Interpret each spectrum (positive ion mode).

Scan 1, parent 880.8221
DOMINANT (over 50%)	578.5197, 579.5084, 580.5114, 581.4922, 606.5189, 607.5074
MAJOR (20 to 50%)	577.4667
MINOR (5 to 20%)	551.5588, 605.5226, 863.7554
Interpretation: Ion formula C55H108NO6+; adduct and structure open. The selected precursor is its M+2 isotope peak. RT = 1723 s

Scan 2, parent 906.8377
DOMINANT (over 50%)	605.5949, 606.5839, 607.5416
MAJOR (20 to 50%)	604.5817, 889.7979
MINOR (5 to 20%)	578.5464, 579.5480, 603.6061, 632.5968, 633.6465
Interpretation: Ion formula probably C57H110NO6+. The selected precursor is its M+2 isotope peak. RT = 1715 s

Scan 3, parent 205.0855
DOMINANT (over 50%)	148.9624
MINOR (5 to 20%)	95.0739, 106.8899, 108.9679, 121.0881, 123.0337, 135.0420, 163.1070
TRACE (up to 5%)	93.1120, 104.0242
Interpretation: Ion formula C12H13O3+; adduct and structure open. This scan alone may not settle the call. Much of the strong signal is not assigned to this ion. RT = 1739 s

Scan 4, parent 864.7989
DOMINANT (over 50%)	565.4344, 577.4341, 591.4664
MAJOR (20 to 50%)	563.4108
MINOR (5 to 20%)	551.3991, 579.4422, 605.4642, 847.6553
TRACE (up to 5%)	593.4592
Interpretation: Ion formula C54H106NO6+; adduct and structure open. This scan alone may not settle the call. Much of the strong signal is not assigned to this ion. RT = 1707 s

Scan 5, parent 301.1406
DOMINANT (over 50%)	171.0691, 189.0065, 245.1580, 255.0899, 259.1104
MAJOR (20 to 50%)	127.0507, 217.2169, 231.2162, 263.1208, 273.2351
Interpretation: Ion formula probably C16H22NaO4+. This scan alone may not settle the call. Much of the strong signal is not assigned to this ion. RT = 1757 s

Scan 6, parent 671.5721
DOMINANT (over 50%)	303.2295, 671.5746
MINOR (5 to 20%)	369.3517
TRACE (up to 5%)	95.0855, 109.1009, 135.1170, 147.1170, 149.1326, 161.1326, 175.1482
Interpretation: Tentatively the lipid CE 18:2 (C45H76O2, [M+Na]+). (p = 0.58). RT = 1710 s.
Fragment ions: 671.5746 C45H76NaO2+ precursor; 369.3517 C27H45+; 303.2295 C18H32NaO2+; 161.1326 C12H17+; 147.1170 C11H15+

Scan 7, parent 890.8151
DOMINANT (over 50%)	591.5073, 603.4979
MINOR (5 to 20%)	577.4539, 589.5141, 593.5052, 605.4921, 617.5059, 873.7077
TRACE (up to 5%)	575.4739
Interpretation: Ion formula C56H108NO6+; adduct and structure open. This scan alone may not settle the call. Much of the strong signal is not assigned to this ion. RT = 1706 s

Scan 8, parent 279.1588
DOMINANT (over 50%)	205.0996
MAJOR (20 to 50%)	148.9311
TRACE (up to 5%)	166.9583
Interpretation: Ion formula C16H23O4+; adduct and structure open. This scan alone may not settle the call. RT = 1754 s

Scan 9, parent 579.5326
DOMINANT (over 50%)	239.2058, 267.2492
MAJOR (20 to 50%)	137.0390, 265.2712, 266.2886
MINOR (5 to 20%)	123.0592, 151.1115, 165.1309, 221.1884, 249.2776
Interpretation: Ion formula C37H71O4+; adduct and structure open. This scan alone may not settle the call. Much of the strong signal is not assigned to this ion. RT = 1720 s

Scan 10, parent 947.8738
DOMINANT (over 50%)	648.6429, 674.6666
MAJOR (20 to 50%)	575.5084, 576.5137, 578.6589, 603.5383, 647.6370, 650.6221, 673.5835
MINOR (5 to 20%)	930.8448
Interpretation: Ion formula probably C59H115N2O6+. Another ion of the same compound would help confirm this. (p = 0.71). RT = 1755 s.
Fragment ions: 578.6589 C40H84N+; 576.5137 C37H68O4+•

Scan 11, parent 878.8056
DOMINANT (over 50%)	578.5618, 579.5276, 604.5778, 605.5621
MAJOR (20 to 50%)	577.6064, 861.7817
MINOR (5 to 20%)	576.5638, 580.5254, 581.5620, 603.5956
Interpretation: Ion formula probably C55H106NO6+. The selected precursor is its M+2 isotope peak. RT = 1694 s

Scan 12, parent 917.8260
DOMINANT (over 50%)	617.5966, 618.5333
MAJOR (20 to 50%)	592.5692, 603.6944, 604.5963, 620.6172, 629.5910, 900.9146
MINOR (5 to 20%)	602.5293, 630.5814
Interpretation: Ion formula probably C57H109N2O6+. Another ion of the same compound would help confirm this. (p = 0.87). RT = 1694 s.
Fragment ions: 630.5814 C41H76NO3+; 618.5333 C38H70N2O4+•; 617.5966 C40H77N2O2+; 602.5293 C39H70O4+•; 592.5692 C38H74NO3+

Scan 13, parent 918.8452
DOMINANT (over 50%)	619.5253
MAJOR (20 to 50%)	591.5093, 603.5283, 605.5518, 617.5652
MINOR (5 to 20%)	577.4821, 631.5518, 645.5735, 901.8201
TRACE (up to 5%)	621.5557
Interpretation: Ion formula C58H112NO6+; adduct and structure open. This scan alone may not settle the call. RT = 1734 s

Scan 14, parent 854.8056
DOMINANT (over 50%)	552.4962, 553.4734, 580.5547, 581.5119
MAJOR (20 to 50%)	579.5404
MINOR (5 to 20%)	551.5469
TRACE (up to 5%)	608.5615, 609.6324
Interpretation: Ion formula probably C53H106NO6+. The selected precursor is its M+2 isotope peak. RT = 1719 s

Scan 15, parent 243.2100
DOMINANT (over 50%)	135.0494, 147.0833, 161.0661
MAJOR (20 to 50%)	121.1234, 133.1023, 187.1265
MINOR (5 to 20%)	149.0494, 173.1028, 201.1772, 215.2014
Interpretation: Ion formula C18H27+; adduct and structure open. This scan alone may not settle the call. Much of the strong signal is not assigned to this ion. RT = 1707 s

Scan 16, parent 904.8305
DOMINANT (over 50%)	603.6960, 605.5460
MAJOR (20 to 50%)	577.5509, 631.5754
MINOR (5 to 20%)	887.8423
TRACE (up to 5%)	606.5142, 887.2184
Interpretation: Ion formula probably C57H110NO6+. This scan alone may not settle the call. RT = 1713 s

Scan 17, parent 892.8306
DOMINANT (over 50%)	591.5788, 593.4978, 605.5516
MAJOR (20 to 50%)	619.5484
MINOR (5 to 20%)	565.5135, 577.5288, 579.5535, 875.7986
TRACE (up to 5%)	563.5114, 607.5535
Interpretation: Ion formula C56H110NO6+; adduct and structure open. This scan alone may not settle the call. RT = 1733 s

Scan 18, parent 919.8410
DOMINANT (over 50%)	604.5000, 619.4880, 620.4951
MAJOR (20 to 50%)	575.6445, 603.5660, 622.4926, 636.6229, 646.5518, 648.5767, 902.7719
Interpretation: Ion formula probably C57H111N2O6+. Another ion of the same compound would help confirm this. RT = 1718 s

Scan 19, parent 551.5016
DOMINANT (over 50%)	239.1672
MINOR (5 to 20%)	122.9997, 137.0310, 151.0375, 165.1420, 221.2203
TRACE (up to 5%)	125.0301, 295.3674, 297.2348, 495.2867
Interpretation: Ion formula C35H67O4+; adduct and structure open. This scan alone may not settle the call. Much of the strong signal is not assigned to this ion. RT = 1690 s

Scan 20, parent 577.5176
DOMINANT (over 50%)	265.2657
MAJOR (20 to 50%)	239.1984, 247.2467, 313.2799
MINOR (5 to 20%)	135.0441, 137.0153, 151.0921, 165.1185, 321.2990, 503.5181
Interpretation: Ion formula C37H69O4+; adduct and structure open. This scan alone may not settle the call. Much of the strong signal is not assigned to this ion. RT = 1720 s

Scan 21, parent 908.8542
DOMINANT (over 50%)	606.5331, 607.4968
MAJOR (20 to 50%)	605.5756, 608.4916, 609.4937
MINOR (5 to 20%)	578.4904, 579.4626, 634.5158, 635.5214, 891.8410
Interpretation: Ion formula C57H112NO6+; adduct and structure open. The selected precursor is its M+2 isotope peak. RT = 1755 s

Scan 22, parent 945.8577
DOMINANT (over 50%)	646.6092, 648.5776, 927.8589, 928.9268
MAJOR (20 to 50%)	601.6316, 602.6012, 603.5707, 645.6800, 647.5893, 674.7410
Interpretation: Ion formula probably C59H113N2O6+. Another ion of the same compound would help confirm this. RT = 1716 s

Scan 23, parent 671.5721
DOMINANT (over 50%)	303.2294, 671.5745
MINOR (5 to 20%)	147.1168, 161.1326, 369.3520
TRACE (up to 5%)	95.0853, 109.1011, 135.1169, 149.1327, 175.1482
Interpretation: Tentatively the lipid CE 18:2 (C45H76O2, [M+Na]+). (p = 0.58). RT = 1733 s.
Fragment ions: 671.5745 C45H76NaO2+ precursor; 369.3520 C27H45+; 303.2294 C18H32NaO2+; 161.1326 C12H17+; 147.1168 C11H15+; 135.1169 C10H15+

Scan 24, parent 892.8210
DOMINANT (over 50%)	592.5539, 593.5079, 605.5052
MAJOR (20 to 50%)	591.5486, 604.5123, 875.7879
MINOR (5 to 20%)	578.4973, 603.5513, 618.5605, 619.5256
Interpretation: Ion formula probably C56H108NO6+. The selected precursor is its M+2 isotope peak. RT = 1701 s

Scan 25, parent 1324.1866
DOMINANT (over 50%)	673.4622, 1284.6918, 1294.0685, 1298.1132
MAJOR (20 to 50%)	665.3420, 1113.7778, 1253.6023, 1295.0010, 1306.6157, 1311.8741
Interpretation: Ion formula probably C90H156NaO4+. Another ion of the same compound would help confirm this. RT = 1745 s

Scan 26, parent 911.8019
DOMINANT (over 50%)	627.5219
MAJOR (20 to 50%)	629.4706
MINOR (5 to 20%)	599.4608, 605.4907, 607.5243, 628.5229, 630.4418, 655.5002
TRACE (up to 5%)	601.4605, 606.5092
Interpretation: Ion formula C57H108NaO6+; adduct and structure open. This scan alone may not settle the call. Much of the strong signal is not assigned to this ion. RT = 1753 s

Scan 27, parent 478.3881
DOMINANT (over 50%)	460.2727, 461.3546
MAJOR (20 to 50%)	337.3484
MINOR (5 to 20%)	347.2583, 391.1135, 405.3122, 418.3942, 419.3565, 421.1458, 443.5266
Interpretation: Ion formula probably C29H52NO4+. Much of the strong signal is not assigned to this ion. RT = 1737 s

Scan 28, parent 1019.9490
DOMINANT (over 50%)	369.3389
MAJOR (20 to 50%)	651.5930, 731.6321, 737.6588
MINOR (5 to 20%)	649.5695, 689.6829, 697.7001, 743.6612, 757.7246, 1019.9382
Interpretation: Ion formula probably C72H123O2+. This scan alone may not settle the call. Much of the strong signal is not assigned to this ion. RT = 1743 s

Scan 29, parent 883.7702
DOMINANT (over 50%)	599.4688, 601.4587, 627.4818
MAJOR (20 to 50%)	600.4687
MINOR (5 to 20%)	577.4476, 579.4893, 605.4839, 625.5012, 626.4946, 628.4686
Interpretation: Ion formula C55H104NaO6+; adduct and structure open. This scan alone may not settle the call. RT = 1729 s

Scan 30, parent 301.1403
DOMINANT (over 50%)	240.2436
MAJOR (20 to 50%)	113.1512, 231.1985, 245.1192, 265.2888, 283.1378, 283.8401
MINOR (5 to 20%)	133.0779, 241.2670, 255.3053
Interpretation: Ion formula probably C16H22NaO4+. This scan alone may not settle the call. Much of the strong signal is not assigned to this ion. RT = 1728 s

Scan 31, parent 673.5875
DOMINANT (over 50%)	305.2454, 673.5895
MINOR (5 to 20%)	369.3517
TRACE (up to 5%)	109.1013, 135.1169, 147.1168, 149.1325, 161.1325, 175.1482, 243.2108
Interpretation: C45H78NaO2+; most likely C45H78O2 as [M+Na]+. No structure assigned. (p = 0.81). RT = 1743 s.
Fragment ions: 673.5895 C45H78NaO2+ precursor; 369.3517 C27H45+; 305.2454 C18H34NaO2+

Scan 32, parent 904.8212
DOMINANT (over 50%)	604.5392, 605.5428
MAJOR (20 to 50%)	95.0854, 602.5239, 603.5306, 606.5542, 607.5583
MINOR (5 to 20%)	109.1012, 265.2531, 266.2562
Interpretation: Ion formula C57H108NO6+; adduct and structure open. The selected precursor is its M+2 isotope peak. RT = 1694 s

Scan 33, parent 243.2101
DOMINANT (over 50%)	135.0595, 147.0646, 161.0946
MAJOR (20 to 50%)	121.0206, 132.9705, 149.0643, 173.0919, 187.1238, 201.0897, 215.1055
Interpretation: Ion formula C18H27+; adduct and structure open. This scan alone may not settle the call. Much of the strong signal is not assigned to this ion. RT = 1746 s

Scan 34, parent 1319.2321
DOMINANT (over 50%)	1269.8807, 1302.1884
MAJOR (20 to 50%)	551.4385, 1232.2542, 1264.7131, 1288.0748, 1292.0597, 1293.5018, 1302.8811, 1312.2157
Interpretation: Ion formula probably C90H160NO4+. Another ion of the same compound would help confirm this. Much of the strong signal is not assigned to this ion. RT = 1741 s

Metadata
MS platform: LTQ Velos ETD
Run type: pooled QC
Method: LC-MS/MS lipidomics positive mode
Project: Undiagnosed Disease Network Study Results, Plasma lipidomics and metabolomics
